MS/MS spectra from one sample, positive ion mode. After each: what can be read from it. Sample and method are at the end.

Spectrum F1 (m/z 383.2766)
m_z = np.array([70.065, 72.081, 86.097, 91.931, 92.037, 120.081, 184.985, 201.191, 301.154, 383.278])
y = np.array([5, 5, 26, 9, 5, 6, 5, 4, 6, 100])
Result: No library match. No confident formula. Low-mass fragments fit 120.081 C8H10N+, 86.097 C5H12N+, 72.081 C4H10N+, 70.065 C4H8N+. Eluted at 3.7 min.

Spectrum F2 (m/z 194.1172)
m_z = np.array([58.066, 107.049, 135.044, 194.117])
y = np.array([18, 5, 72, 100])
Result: [M]+ of C11H16NO2; best candidate, uncertain: (4-carboxyphenyl)methyl-trimethylazanium, C[N+](C)(C)Cc1ccc(C(=O)O)cc1. (p = 0.58). Eluted at 3.6 min.
Ranked candidates for C11H16NO2 [M]+: (4-carboxyphenyl)methyl-trimethylazanium, C[N+](C)(C)Cc1ccc(C(=O)O)cc1 0.58; (3-carboxyphenyl)methyl-trimethylazanium, C[N+](C)(C)Cc1cccc(C(=O)O)c1 0.06; other 0.36
Assigned peaks: 194.117 C11H16NO2+ precursor; 135.044 C8H7O2+ loss of C3H9N; 107.049 C7H7O+ loss of C4H9NO; 58.066 C3H8N+

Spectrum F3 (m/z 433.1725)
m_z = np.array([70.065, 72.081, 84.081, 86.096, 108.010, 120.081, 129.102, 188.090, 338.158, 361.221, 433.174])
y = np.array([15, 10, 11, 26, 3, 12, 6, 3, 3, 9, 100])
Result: Ion formula probably C23H26N2NaO5+. A better scan would help confirm this. (p = 0.70). Eluted at 3.6 min.
Assigned peaks: 433.174 C23H26N2NaO5+ precursor; 188.090 C6H15NNaO4+; 129.102 C6H13N2O+; 120.081 C8H10N+; 86.096 C5H12N+; 84.081 C5H10N+; 72.081 C4H10N+; 70.065 C4H8N+

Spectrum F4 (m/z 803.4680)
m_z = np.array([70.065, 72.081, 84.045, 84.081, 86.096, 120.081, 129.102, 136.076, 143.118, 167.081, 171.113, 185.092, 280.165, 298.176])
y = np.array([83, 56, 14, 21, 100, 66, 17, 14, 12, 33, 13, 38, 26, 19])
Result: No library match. No confident formula. Low-mass fragments fit 171.113 C8H15N2O2+, 167.081 C8H11N2O2+, 143.118 C7H15N2O+, 136.076 C8H10NO+, 129.102 C6H13N2O+, 120.081 C8H10N+, 86.096 C5H12N+, 84.081 C5H10N+, 84.045 C4H6NO+, 72.081 C4H10N+, 70.065 C4H8N+. Eluted at 3.6 min.

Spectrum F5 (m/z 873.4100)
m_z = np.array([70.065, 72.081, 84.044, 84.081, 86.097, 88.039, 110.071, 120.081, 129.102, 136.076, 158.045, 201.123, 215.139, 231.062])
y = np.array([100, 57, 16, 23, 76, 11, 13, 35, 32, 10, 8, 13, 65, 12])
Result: Ion formula probably C42H58N8NaO11+. Another ion of the same compound would help confirm this. (p = 0.77). Eluted at 3.7 min.
Assigned peaks: 215.139 C10H19N2O3+; 201.123 C9H17N2O3+; 158.045 C6H8NO4+; 136.076 C8H10NO+; 129.102 C6H13N2O+; 120.081 C8H10N+; 110.071 C5H8N3+; 88.039 C3H6NO2+; 86.097 C5H12N+; 84.081 C5H10N+; 84.044 C4H6NO+; 72.081 C4H10N+; 70.065 C4H8N+

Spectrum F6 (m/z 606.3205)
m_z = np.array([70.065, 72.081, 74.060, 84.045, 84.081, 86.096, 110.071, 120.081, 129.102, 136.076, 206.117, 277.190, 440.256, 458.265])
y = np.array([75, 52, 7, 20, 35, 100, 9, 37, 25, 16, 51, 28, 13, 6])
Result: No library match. Tentative formulas, best first: C31H48N3O7S+ 0.27. Low-mass fragments fit 136.076 C8H10NO+, 129.102 C6H13N2O+, 120.081 C8H10N+, 110.071 C5H8N3+, 86.096 C5H12N+, 84.081 C5H10N+, 84.045 C4H6NO+, 74.060 C3H8NO+, 72.081 C4H10N+, 70.065 C4H8N+. Eluted at 3.6 min.

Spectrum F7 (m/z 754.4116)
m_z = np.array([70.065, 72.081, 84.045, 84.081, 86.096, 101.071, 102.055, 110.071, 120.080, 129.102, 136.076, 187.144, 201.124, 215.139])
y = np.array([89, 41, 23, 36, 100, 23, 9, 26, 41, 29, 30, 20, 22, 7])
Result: Likely formula C36H57N7O9 ([M+Na]+, ion C36H57N7NaO9+). Another ion of the same compound would help confirm this. (p = 0.81). Eluted at 3.6 min.
Assigned peaks: 215.139 C10H19N2O3+; 201.124 C9H17N2O3+; 187.144 C9H19N2O2+; 136.076 C8H10NO+; 129.102 C6H13N2O+; 120.080 C8H10N+; 110.071 C5H8N3+; 102.055 C4H8NO2+; 101.071 C4H9N2O+; 86.096 C5H12N+; 84.081 C5H10N+; 84.045 C4H6NO+; 72.081 C4H10N+; 70.065 C4H8N+

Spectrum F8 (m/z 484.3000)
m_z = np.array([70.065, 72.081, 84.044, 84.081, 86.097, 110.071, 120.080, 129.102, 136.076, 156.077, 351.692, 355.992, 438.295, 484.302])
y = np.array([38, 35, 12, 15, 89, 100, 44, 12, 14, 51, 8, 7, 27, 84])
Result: Ion formula probably C24H42N3O7+. A better scan would help confirm this. (p = 0.55). Eluted at 3.6 min.
Assigned peaks: 484.302 C24H42N3O7+ precursor; 438.295 C23H40N3O5+ loss of CH2O2; 156.077 C6H10N3O2+; 136.076 C8H10NO+; 129.102 C6H13N2O+; 120.080 C8H10N+; 110.071 C5H8N3+; 86.097 C5H12N+; 84.081 C5H10N+; 84.044 C4H6NO+; 72.081 C4H10N+; 70.065 C4H8N+

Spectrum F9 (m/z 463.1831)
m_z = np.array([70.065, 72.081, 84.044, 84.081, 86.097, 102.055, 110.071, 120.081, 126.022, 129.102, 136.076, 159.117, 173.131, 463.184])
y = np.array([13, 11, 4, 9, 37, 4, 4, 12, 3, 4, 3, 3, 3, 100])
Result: [M+Na]+ of C24H28N2O6; best candidate, uncertain: Diferuloyl putrescine, COc1cc(C=CC(=O)NCCCCNC(=O)C=Cc2ccc(O)c(OC)c2)ccc1O. (p = 0.66). Eluted at 3.6 min.
Ranked candidates for C24H28N2O6 [M+Na]+: Diferuloyl putrescine, COc1cc(C=CC(=O)NCCCCNC(=O)C=Cc2ccc(O)c(OC)c2)ccc1O 0.66; COc1ccc(C=CC(=O)NCCCCNC(=O)C=Cc2ccc(OC)c(O)c2)cc1O 0.05; other 0.29
Assigned peaks: 463.184 C24H28N2NaO6+ precursor; 159.117 C12H15+; 136.076 C8H10NO+; 129.102 C6H13N2O+; 120.081 C8H10N+; 102.055 C4H8NO2+; 86.097 C5H12N+; 84.081 C5H10N+; 84.044 C4H6NO+; 72.081 C4H10N+; 70.065 C4H8N+

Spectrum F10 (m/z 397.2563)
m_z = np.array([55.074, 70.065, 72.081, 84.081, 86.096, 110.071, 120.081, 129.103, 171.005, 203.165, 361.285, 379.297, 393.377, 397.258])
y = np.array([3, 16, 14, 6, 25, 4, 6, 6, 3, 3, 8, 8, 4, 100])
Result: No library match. No confident formula. Low-mass fragments fit 120.081 C8H10N+, 110.071 C5H8N3+, 86.096 C5H12N+, 84.081 C5H10N+, 72.081 C4H10N+, 70.065 C4H8N+. Eluted at 3.6 min.

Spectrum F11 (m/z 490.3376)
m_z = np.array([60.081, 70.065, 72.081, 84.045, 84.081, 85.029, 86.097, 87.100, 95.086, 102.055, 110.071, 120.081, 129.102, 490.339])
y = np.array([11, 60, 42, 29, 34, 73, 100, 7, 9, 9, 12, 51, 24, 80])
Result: A weak lead: CAR 18:1;O4, C25H47NO8, [M+H]+. A better scan would help confirm this. (p = 0.82). Eluted at 3.7 min.
Assigned peaks: 490.339 C25H48NO8+ precursor; 120.081 C8H10N+; 102.055 C4H8NO2+; 95.086 C7H11+; 86.097 C5H12N+; 85.029 C4H5O2+; 84.081 C5H10N+; 84.045 C4H6NO+; 72.081 C4H10N+; 70.065 C4H8N+; 60.081 C3H10N+

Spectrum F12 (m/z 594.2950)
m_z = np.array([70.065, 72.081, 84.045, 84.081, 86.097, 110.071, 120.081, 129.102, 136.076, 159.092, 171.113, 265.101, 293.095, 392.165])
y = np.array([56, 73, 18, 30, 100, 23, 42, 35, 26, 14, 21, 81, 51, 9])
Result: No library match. Tentative formulas, best first: C36H40N3O5+ 0.13. Low-mass fragments fit 171.113 C8H15N2O2+, 159.092 C10H11N2+, 136.076 C8H10NO+, 129.102 C6H13N2O+, 120.081 C8H10N+, 110.071 C5H8N3+, 86.097 C5H12N+, 84.081 C5H10N+, 84.045 C4H6NO+, 72.081 C4H10N+, 70.065 C4H8N+. Eluted at 3.6 min.

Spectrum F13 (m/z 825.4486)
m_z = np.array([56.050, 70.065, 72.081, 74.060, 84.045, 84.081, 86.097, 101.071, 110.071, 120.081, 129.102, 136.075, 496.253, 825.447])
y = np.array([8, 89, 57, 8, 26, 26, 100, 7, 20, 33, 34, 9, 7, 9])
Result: Ion formula probably C41H61N8O10+. A better scan would help confirm this. (p = 0.74). Eluted at 3.6 min.
Assigned peaks: 825.447 C41H61N8O10+ precursor; 136.075 C8H10NO+; 129.102 C6H13N2O+; 120.081 C8H10N+; 110.071 C5H8N3+; 101.071 C4H9N2O+; 86.097 C5H12N+; 84.081 C5H10N+; 84.045 C4H6NO+; 74.060 C3H8NO+; 72.081 C4H10N+; 70.065 C4H8N+; 56.050 C3H6N+

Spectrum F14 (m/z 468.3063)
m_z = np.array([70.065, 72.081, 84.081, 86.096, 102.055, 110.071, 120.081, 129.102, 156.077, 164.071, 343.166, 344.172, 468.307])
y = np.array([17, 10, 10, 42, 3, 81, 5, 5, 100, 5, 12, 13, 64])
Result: Ion formula probably C24H42N3O6+. A better scan would help confirm this. (p = 0.75). Eluted at 3.7 min.
Assigned peaks: 468.307 C24H42N3O6+ precursor; 164.071 C9H10NO2+; 156.077 C6H10N3O2+; 129.102 C6H13N2O+; 120.081 C8H10N+; 110.071 C5H8N3+; 86.096 C5H12N+; 84.081 C5H10N+; 72.081 C4H10N+; 70.065 C4H8N+

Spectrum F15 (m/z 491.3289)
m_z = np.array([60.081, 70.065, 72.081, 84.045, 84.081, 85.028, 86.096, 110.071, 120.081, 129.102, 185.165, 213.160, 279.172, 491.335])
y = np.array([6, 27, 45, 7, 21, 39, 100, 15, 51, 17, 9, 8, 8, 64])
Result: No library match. No confident formula. Low-mass fragments fit 129.102 C6H13N2O+, 120.081 C8H10N+, 110.071 C5H8N3+, 86.096 C5H12N+, 85.028 C4H5O2+, 84.081 C5H10N+, 84.045 C4H6NO+, 72.081 C4H10N+, 70.065 C4H8N+, 60.081 C3H10N+. Eluted at 3.7 min.

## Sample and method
Organism: Mus musculus
Instrument: Q Exactive
Preparation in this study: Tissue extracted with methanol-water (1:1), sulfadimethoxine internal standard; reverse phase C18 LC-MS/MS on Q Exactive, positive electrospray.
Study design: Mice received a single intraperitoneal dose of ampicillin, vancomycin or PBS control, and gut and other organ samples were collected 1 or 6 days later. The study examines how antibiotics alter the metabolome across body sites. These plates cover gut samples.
This injection: method: reverse phase C18, positive ESI, Q Exactive; extract: methanol-water (1:1); material: caecum
Title: ABX 3D Mouse Plates 1-16
